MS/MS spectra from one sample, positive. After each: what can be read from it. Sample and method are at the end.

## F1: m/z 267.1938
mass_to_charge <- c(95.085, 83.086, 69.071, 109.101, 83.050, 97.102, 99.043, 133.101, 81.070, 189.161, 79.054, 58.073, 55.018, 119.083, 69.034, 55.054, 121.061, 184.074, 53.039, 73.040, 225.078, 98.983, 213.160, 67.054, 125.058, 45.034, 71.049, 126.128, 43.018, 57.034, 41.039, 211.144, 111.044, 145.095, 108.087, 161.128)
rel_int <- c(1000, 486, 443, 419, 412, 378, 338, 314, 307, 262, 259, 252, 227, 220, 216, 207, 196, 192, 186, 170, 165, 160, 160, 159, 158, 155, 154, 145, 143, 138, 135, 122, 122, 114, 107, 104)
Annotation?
Low-mass fragments fit 133.101 C10H13+, 109.101 C8H13+, 97.102 C7H13+, 95.085 C7H11+, 83.086 C6H11+, 81.070 C6H9+, 79.054 C6H7+, 67.054 C5H7+, 57.034 C3H5O+, 55.054 C4H7+, 55.018 C3H3O+, 53.039 C4H5+, 45.034 C2H5O+, 43.018 C2H3O+, 41.039 C3H5+.

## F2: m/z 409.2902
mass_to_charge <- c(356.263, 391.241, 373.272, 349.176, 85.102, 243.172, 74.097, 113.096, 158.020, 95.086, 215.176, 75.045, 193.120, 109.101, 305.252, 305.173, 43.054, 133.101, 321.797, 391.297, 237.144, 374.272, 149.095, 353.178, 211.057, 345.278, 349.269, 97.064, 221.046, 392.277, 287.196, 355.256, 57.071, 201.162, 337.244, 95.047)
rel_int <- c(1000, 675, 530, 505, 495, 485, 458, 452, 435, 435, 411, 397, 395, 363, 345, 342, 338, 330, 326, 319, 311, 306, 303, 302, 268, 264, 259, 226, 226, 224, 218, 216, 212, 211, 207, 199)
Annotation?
Neutral losses: 3 H2O to 355.256, C2H4O2 to 349.269. Low-mass fragments fit 133.101 C10H13+, 109.101 C8H13+, 95.086 C7H11+, 85.102 C6H13+, 75.045 C3H7O2+, 74.097 C4H12N+, 57.071 C4H9+, 43.054 C3H7+.

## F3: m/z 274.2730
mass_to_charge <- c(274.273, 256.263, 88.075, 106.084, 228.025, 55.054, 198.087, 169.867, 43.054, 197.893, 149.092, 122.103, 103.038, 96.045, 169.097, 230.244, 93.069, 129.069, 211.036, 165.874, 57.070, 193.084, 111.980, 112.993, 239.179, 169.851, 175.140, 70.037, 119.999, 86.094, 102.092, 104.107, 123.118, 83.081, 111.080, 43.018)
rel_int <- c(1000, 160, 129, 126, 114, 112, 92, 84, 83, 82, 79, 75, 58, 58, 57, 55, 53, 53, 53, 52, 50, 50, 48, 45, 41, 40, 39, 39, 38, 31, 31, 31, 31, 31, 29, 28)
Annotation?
Ion formula probably C16H36NO2+.

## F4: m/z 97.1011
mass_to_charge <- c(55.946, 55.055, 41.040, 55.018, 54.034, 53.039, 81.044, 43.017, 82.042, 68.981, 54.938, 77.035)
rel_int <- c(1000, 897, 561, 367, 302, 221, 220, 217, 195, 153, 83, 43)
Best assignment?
Neutral losses: C4H8 to 41.040. Low-mass fragments fit 53.039 C4H5+, 41.040 C3H5+.

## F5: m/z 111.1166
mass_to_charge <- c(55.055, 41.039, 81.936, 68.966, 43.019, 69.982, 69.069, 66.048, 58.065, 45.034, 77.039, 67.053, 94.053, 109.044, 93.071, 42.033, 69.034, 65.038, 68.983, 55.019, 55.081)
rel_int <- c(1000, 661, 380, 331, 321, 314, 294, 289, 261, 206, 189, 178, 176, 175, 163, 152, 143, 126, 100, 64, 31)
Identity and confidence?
Ion formula probably C8H15+. Some main peaks are unassigned, so the spectrum may be mixed.

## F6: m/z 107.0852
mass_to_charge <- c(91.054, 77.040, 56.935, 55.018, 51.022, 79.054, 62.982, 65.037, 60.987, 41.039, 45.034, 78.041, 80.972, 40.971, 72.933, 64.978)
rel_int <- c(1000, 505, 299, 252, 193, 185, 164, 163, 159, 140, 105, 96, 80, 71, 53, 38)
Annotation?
Ion formula probably C8H11+. Possibly formed in the source.

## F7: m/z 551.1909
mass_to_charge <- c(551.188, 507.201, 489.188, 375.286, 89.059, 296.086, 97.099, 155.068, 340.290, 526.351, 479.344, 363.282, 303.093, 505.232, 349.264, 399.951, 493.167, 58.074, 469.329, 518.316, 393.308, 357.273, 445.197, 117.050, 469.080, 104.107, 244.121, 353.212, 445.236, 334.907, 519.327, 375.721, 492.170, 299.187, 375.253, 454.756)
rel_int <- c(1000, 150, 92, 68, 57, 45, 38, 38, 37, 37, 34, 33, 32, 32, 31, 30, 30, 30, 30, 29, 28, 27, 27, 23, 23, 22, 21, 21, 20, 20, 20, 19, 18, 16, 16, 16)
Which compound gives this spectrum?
Neutral losses: CO2 to 507.201. Low-mass fragments fit 104.107 C5H14NO+, 89.059 C4H9O2+.

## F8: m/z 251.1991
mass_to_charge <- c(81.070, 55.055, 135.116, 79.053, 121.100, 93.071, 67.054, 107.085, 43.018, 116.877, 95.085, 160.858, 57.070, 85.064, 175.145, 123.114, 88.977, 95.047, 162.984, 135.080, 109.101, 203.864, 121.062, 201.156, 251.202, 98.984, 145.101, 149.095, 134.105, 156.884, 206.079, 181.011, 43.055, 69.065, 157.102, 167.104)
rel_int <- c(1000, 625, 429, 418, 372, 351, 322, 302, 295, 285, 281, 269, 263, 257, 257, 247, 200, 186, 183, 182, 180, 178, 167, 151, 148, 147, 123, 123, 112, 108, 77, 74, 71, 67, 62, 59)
assignment <- c("C6H9+", "C4H7+", "C10H15+", "C6H7+", "C9H13+", NA, "C5H7+", "C8H11+", "C2H3O+", NA, "C7H11+", NA, "C4H9+", "C5H9O+", NA, NA, NA, NA, NA, "C9H11O+", "C8H13+", NA, NA, NA, "precursor", NA, NA, "C10H13O+", NA, NA, NA, NA, "C3H7+", NA, NA, NA)
What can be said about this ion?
Ion formula probably C16H27O2+.

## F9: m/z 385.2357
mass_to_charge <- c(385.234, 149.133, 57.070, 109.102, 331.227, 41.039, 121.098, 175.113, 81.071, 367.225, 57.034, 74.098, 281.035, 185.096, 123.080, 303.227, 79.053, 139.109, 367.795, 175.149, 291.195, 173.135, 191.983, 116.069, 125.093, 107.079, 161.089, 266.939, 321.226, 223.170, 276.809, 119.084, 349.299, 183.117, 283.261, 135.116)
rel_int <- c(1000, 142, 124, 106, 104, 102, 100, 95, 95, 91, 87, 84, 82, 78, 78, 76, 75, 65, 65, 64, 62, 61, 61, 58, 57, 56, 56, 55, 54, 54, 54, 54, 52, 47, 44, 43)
assignment <- c("precursor", "C11H17+", "C4H9+", "C8H13+", "C21H31O3+ (loss of CH3NaO)", "C3H5+", NA, NA, NA, "C22H32NaO3+ (loss of H2O)", "C3H5O+", NA, NA, "C13H13O+", "C8H11O+", "C18H32NaO2+ (loss of C4H2O2)", "C6H7+", "C7H16NaO+", NA, "C13H19+", "C18H27O3+ (loss of C4H7NaO)", NA, NA, NA, "C6H14NaO+", NA, NA, NA, NA, "C14H23O2+", NA, "C9H11+", NA, "C14H15+", NA, "C10H15+")
What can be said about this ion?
Ion formula probably C22H34NaO4+.

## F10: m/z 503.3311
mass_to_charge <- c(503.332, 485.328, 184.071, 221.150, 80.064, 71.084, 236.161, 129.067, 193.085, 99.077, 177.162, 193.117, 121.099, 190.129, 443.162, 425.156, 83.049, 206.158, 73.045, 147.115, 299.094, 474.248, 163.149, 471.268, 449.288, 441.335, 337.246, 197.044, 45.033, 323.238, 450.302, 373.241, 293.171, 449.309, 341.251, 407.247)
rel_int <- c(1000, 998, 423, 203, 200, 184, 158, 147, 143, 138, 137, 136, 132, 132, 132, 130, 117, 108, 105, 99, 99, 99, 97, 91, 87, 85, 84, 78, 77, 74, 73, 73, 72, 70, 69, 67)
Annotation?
Low-mass fragments fit 163.149 C12H19+, 71.084 C5H11+, 45.033 C2H5O+.

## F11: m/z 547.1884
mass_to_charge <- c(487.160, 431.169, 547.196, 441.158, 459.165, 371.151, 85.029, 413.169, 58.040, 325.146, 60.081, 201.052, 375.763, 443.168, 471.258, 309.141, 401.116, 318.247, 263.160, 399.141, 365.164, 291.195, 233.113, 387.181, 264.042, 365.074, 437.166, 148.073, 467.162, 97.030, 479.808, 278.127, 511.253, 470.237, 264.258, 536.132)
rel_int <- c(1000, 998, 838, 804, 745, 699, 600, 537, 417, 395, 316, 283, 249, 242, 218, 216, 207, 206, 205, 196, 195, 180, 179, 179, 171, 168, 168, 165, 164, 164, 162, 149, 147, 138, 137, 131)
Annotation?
Low-mass fragments fit 85.029 C4H5O2+, 60.081 C3H10N+.

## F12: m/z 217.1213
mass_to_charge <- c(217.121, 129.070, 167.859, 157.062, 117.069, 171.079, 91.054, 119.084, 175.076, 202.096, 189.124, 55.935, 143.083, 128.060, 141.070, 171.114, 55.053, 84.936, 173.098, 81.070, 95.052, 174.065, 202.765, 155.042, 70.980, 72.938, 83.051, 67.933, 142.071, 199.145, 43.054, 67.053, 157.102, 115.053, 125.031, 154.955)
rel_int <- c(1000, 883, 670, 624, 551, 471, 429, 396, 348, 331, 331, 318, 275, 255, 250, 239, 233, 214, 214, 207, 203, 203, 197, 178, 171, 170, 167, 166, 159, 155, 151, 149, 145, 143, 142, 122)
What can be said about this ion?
Ion formula probably C14H17O2+.

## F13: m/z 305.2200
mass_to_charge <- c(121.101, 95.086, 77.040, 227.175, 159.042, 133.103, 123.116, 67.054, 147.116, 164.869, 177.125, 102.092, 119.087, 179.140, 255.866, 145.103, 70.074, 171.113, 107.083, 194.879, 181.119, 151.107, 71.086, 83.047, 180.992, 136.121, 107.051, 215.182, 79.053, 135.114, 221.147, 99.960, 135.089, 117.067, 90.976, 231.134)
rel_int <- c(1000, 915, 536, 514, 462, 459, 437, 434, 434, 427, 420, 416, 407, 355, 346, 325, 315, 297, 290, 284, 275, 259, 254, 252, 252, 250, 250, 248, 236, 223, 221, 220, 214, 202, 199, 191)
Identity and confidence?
Low-mass fragments fit 121.101 C9H13+, 102.092 C5H12NO+, 95.086 C7H11+, 71.086 C5H11+, 67.054 C5H7+.

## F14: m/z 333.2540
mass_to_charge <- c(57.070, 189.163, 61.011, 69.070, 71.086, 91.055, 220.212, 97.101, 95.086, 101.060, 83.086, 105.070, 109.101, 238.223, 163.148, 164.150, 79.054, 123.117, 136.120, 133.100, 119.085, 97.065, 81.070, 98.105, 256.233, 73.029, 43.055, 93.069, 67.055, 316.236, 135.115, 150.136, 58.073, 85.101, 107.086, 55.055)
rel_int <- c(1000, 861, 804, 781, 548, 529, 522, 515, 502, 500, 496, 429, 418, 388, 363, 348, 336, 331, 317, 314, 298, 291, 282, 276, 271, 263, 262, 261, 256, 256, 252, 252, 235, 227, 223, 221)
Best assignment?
Low-mass fragments fit 163.148 C12H19+, 123.117 C9H15+, 119.085 C9H11+, 109.101 C8H13+, 107.086 C8H11+, 105.070 C8H9+, 97.101 C7H13+, 95.086 C7H11+, 91.055 C7H7+, 85.101 C6H13+, 83.086 C6H11+, 81.070 C6H9+, 79.054 C6H7+, 73.029 C3H5O2+, 71.086 C5H11+, 69.070 C5H9+, 67.055 C5H7+, 57.070 C4H9+, 55.055 C4H7+, 43.055 C3H7+.

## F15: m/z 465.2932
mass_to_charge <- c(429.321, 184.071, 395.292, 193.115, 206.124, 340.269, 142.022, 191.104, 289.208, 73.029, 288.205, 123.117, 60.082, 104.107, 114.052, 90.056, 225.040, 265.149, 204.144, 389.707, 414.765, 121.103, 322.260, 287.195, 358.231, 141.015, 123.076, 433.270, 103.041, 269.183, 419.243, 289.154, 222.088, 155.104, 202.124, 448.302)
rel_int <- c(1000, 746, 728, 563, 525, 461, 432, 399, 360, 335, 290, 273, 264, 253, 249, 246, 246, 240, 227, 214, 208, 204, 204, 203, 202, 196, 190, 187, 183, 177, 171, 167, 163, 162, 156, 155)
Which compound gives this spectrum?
Low-mass fragments fit 123.117 C9H15+, 104.107 C5H14NO+, 73.029 C3H5O2+.

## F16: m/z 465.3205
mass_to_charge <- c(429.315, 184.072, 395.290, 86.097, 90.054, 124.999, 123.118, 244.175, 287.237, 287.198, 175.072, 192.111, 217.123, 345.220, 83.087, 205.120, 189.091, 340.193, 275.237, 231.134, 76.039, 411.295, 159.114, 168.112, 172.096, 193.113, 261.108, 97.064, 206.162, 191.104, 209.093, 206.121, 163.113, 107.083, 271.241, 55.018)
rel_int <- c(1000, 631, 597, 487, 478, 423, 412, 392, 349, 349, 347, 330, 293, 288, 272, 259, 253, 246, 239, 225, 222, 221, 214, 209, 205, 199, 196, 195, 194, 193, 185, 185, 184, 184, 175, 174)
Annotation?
Low-mass fragments fit 163.113 C11H15O+, 90.054 C3H8NO2+, 86.097 C5H12N+, 76.039 C2H6NO2+, 55.018 C3H3O+.

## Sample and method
Organism or sample type: Homo sapiens
MS platform: 6545 Q-TOF LC/MS
Data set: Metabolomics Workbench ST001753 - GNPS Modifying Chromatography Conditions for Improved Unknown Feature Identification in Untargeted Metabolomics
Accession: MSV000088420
